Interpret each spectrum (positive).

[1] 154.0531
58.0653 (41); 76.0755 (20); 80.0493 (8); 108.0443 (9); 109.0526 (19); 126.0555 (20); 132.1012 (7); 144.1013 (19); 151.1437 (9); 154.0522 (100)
Low-mass fragments fit 76.0755 C3H10NO+, 58.0653 C3H8N+. No confident formula. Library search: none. Eluted at 576 s.

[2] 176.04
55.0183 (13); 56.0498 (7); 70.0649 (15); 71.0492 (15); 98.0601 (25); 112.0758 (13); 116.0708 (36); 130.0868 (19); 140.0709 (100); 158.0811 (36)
Low-mass fragments fit 55.0183 C3H3O+. No confident formula. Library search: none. Eluted at 567 s.

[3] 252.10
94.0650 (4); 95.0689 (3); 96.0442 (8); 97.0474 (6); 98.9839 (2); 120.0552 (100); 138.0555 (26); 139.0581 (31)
Low-mass fragments fit 120.0552 C6H6N3+, 96.0442 C5H6NO+. No confident formula. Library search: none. Eluted at 551 s.

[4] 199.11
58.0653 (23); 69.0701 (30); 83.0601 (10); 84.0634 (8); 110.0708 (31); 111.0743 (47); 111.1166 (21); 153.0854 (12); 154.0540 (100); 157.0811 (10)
Low-mass fragments fit 111.1166 C8H15+, 69.0701 C5H9+. No confident formula. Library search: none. Eluted at 562 s.

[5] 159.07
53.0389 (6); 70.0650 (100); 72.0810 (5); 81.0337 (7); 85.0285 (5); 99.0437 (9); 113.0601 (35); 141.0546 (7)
Low-mass fragments fit 70.0650 C4H8N+, 53.0389 C4H5+. Often a marker: 70.0650 (proline immonium); isomers are possible. No confident formula. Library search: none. Eluted at 563 s.

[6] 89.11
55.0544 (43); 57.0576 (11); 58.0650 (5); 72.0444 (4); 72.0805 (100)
No confident formula. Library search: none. Eluted at 582 s.

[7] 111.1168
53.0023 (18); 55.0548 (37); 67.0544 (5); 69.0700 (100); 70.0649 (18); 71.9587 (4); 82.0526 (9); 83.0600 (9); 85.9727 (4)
Low-mass fragments fit 69.0700 C5H9+. No confident formula. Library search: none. Eluted at 567 s.

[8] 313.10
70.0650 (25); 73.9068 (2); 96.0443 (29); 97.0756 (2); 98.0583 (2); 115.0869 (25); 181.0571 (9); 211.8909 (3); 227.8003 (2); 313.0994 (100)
Low-mass fragments fit 115.0869 C5H11N2O+, 97.0756 C5H9N2+, 96.0443 C5H6NO+, 70.0650 C4H8N+. Often a marker: 70.0650 (proline immonium); isomers are possible. No confident formula. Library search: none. Eluted at 580 s.

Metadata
Source: Homo sapiens
Instrument: Q Exactive
Preparation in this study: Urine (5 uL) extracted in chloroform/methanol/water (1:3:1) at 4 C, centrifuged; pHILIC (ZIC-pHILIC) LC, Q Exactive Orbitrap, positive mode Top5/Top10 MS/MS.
This injection: smoking: Smoker; clinical group: resistant hypertension patients; method: pHILIC, Q Exactive, positive mode MS/MS; material: urine; extract: chloroform/methanol/water (1:3:1)
Data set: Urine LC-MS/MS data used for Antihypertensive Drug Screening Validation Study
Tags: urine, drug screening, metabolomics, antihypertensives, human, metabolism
